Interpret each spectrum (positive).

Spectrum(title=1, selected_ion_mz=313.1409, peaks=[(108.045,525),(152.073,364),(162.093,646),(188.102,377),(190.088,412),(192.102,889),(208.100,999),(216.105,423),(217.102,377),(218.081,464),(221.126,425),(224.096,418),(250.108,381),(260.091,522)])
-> Best ion formula, uncertain: C14H21N2O6+. A better scan would help confirm this. Retention time: 104 s.

Spectrum(title=2, selected_ion_mz=266.1406, peaks=[(103.055,186,"C8H7+"),(120.081,908,"C8H10N+"),(121.083,336),(147.093,231),(148.076,559,"C9H10NO+"),(152.071,160,"C8H10NO2+"),(162.088,190),(166.086,259,"C9H12NO2+"),(180.103,999,"C10H14NO2+"),(181.108,193),(220.130,302),(221.129,210),(249.126,167),(266.139,481,"C14H20NO4+ precursor")])
-> Best ion formula, uncertain: C14H20NO4+. A better scan would help confirm this. Retention time: 109 s.

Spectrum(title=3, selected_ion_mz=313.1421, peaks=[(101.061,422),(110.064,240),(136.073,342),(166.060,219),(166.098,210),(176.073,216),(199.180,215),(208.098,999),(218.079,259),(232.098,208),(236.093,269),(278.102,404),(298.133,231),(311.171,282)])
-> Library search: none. No confident formula. Mass differences fit C8H13NO5 to 110.064. By mass alone: 101.061 C5H9O2+. Retention time: 110 s.

Spectrum(title=4, selected_ion_mz=359.2304, peaks=[(120.082,562),(129.067,568),(167.084,458,"C13H11+"),(169.134,477,"C9H17N2O+"),(182.129,423,"C9H16N3O+"),(183.114,522),(195.105,445),(196.147,999),(197.128,664,"C10H17N2O2+"),(199.179,522,"C11H23N2O+"),(200.139,474,"C9H18N3O2+"),(210.115,434),(215.139,474,"C10H19N2O3+"),(314.180,431)])
-> Best ion formula, uncertain: C16H31N4O5+. This spectrum alone may not be enough to confirm it. Retention time: 114 s.

Spectrum(title=5, selected_ion_mz=295.1672, peaks=[(119.050,153,"C8H7O+"),(120.081,292,"C8H10N+"),(121.081,148),(133.076,160,"C8H9N2+"),(136.077,680,"C8H10NO+"),(139.041,318),(147.090,213,"C9H11N2+"),(153.002,162),(162.092,158),(167.083,170),(195.113,999,"C10H15N2O2+"),(196.098,150,"C10H14NO3+"),(197.128,187,"C10H17N2O2+"),(295.165,577,"C15H23N2O4+ precursor")])
-> C15H23N2O4+; most likely C15H22N2O4 as [M+H]+. No structure assigned. A better scan would help confirm this. Retention time: 122 s.

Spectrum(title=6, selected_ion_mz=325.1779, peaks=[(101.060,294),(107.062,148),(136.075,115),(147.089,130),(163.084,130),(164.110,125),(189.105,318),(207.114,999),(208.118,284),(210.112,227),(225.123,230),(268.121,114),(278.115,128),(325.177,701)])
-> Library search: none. Formula candidates: C13H29N2O5S+, score 0.33. By mass alone: 101.060 C5H9O2+. Retention time: 122 s.

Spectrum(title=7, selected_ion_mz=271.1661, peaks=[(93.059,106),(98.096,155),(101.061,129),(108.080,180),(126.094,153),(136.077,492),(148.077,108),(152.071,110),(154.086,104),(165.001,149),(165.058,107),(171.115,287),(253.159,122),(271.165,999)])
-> Best ion formula, uncertain: C13H23N2O4+. A better scan would help confirm this. Retention time: 125 s.

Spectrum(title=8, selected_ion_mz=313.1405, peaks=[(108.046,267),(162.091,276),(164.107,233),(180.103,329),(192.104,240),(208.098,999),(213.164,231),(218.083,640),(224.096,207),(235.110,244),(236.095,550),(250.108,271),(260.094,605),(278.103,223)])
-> Best ion formula, uncertain: C14H21N2O6+. A better scan would help confirm this. Retention time: 134 s.

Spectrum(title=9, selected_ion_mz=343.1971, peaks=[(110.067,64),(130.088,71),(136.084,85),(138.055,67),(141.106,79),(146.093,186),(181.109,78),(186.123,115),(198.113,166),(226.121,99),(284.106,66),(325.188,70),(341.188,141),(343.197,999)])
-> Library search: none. No confident formula. Mass differences fit H2O to 325.188. Retention time: 137 s.

Spectrum(title=10, selected_ion_mz=313.1406, peaks=[(147.085,128),(150.092,187,"C9H12NO+"),(162.090,216,"C10H12NO+"),(174.093,165),(176.109,151),(180.103,240,"C10H14NO2+"),(192.102,384,"C11H14NO2+"),(208.097,999,"C11H14NO3+"),(218.083,219),(232.095,130,"C13H14NO3+"),(236.092,325,"C12H14NO4+"),(250.107,251,"C13H16NO4+"),(260.094,304),(278.106,136)])
-> Best ion formula, uncertain: C14H21N2O6+. A better scan would help confirm this. Retention time: 137 s.

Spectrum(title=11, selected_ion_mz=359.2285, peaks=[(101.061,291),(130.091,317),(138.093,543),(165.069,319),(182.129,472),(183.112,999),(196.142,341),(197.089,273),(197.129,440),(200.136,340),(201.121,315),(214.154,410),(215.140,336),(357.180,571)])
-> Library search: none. No confident formula. Retention time: 137 s.

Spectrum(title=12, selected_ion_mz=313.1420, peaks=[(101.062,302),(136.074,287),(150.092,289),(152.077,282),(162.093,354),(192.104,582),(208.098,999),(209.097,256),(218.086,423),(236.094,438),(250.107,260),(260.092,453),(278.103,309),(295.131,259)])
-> Best ion formula, uncertain: C14H21N2O6+. A better scan would help confirm this. Retention time: 139 s.

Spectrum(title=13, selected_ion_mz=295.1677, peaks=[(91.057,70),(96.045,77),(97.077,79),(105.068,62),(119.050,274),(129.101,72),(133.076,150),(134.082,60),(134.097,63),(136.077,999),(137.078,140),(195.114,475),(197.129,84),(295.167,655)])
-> Best ion formula, uncertain: C15H23N2O4+. A better scan would help confirm this. Retention time: 141 s.

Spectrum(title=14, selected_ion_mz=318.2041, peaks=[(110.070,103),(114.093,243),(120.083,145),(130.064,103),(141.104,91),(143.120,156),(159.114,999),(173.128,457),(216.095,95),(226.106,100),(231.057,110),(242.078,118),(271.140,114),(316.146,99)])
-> Best ion formula, uncertain: C14H28N3O5+. A better scan would help confirm this. Retention time: 144 s.

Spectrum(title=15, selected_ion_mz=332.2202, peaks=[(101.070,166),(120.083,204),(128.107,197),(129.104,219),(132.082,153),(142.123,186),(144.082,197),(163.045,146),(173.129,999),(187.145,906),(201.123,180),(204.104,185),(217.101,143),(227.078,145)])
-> Best ion formula, uncertain: C15H30N3O5+. A better scan would help confirm this. Retention time: 145 s.

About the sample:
Listed for the study as a whole: Homo sapiens, Rattus norvegicus
MS platform: maXis
Preparation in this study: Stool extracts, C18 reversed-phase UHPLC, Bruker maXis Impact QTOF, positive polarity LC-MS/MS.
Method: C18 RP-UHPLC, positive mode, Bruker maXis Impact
Material: stool
Dataset: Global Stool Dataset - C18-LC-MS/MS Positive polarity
Tags: Stool
